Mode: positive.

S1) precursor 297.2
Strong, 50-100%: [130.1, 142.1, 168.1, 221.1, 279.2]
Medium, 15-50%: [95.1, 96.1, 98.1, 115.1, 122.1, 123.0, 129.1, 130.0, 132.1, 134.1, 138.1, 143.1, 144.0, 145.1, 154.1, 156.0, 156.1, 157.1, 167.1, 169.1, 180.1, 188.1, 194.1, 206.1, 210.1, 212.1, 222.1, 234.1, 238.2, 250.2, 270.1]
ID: C19H25N2O+; most likely C19H24N2O as [M+H]+. No structure assigned. Retention time: 3.0 min.

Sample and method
MS platform: maXis
Preparation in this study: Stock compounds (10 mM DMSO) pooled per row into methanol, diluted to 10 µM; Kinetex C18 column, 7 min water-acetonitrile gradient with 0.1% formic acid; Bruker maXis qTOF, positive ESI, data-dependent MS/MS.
Dose: 10 µM
Run type: standard
Extract: methanol
Dataset: NIH Pharmacologically Active Library
Repository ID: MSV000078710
